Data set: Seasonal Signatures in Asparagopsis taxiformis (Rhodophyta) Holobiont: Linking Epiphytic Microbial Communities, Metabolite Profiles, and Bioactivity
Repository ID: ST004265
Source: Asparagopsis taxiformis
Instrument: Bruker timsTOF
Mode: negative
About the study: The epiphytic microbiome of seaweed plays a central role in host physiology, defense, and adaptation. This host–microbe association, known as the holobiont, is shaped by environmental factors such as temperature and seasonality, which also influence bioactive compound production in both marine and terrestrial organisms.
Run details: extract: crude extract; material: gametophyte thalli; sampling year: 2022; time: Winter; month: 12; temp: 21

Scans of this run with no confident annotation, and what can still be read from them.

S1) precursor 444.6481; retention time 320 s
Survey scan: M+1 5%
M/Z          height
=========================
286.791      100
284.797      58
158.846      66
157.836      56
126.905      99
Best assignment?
Reads as inorganic or metal-containing ion. (p = 0.80)

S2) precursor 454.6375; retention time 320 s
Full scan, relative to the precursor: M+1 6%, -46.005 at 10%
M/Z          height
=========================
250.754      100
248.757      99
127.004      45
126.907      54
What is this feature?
Reads as inorganic or metal-containing ion. (p = 0.80)

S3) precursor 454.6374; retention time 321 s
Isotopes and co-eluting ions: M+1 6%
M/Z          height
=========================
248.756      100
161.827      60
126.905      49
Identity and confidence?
Reads as inorganic or metal-containing ion. A better scan would help confirm this. (p = 0.78)

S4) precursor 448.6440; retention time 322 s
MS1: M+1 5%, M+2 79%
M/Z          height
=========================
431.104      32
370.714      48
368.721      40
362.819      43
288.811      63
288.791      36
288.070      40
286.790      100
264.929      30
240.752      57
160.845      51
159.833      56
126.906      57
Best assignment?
Reads as inorganic or metal-containing ion. A better scan would help confirm this. (p = 0.77)

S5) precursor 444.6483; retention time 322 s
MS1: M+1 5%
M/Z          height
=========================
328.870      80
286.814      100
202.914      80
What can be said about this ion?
Reads as inorganic or metal-containing ion. A better scan would help confirm this. (p = 0.78)

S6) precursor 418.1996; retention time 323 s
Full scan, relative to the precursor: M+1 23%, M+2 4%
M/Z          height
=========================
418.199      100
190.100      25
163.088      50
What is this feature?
C22H24N7O2-; most likely C22H25N7O2 as [M-H]-. No structure assigned. A better scan would help confirm this. (p = 0.71).
Fragment ions: 418.199: C22H24N7O2- precursor; 163.088: C9H11N2O-
Ranked candidates for C22H25N7O2 [M-H]-: Cn1cc(-c2[nH]c3cc(NC(=O)C(N)C4CCCCC4)cc4c3c2C=NNC4=O)cn1: 0.28; something else: 0.72

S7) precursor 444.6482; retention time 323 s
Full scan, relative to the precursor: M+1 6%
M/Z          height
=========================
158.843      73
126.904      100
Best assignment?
Reads as inorganic or metal-containing ion. A better scan would help confirm this. (p = 0.78)

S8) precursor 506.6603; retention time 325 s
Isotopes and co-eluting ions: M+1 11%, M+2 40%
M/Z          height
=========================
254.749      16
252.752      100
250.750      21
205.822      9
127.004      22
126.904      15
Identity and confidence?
Reads as inorganic or metal-containing ion. (p = 0.80)

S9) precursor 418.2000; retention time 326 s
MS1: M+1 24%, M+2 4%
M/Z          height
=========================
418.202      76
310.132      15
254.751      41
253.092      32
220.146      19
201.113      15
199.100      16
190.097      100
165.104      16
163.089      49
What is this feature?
Ion formula probably C22H24N7O2-. A better scan would help confirm this.

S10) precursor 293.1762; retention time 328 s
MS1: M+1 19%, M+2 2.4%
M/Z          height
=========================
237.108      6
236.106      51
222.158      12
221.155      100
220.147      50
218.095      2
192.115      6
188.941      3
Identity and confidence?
[M-H]- of C17H26O4; a weak lead is CC(C)(C)C1=CC(O)(CCC(=O)O)C=C(C(C)(C)C)C1=O or something close to it. (p = 0.51).
Fragment ions: 236.106: C13H16O4-•; 221.155: C14H21O2- (C3H4O2 lost); 220.147: C14H20O2-•
Ranked candidates for C17H26O4 [M-H]-: CC(C)(C)C1=CC(O)(CCC(=O)O)C=C(C(C)(C)C)C1=O: 0.44; 2-(3,5-ditert-butyl-4-hydroxyphenoxy)propanoic acid, CC(Oc1cc(C(C)(C)C)c(O)c(C(C)(C)C)c1)C(=O)O: 0.10; something else: 0.46

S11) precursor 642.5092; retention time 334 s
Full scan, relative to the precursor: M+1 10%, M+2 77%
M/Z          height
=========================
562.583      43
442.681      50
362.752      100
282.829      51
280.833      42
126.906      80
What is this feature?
Reads as inorganic or metal-containing ion. A better scan would help confirm this. (p = 0.78)

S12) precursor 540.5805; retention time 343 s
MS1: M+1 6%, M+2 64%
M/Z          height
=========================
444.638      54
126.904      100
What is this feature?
Reads as inorganic or metal-containing ion. A better scan would help confirm this. (p = 0.78)

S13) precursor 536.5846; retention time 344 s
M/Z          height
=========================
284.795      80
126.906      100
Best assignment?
Reads as inorganic or metal-containing ion. A better scan would help confirm this. (p = 0.78)

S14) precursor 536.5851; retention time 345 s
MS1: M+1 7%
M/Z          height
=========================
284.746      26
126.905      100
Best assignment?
Reads as inorganic or metal-containing ion. A better scan would help confirm this. (p = 0.78)

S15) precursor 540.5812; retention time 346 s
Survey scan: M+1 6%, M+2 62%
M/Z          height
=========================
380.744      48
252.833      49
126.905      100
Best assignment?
Reads as inorganic or metal-containing ion. (p = 0.80)

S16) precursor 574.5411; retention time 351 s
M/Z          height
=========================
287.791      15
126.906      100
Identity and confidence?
Reads as inorganic or metal-containing ion. A better scan would help confirm this. (p = 0.78)

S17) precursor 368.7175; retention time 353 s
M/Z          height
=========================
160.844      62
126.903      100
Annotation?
Reads as inorganic or metal-containing ion. A better scan would help confirm this. (p = 0.78)

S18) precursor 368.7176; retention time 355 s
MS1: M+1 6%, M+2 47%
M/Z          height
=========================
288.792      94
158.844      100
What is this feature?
Reads as inorganic or metal-containing ion. A better scan would help confirm this. (p = 0.78)

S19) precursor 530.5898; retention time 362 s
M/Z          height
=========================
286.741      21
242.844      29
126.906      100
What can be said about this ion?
Reads as inorganic or metal-containing ion. (p = 0.80)

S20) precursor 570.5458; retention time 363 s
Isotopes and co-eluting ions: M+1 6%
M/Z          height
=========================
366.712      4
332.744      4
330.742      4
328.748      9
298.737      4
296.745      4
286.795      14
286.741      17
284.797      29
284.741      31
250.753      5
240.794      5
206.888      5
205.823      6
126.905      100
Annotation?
Reads as inorganic or metal-containing ion. (p = 0.80)

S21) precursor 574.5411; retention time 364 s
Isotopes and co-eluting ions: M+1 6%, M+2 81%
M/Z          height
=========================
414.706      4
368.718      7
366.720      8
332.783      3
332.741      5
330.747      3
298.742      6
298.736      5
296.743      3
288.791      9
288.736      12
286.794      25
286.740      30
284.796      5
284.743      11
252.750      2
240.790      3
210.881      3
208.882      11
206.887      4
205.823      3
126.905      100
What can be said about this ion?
Reads as inorganic or metal-containing ion. (p = 0.80)

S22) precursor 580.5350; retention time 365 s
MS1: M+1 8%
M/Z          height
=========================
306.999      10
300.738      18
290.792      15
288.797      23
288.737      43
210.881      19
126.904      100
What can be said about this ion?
Reads as inorganic or metal-containing ion. (p = 0.80)
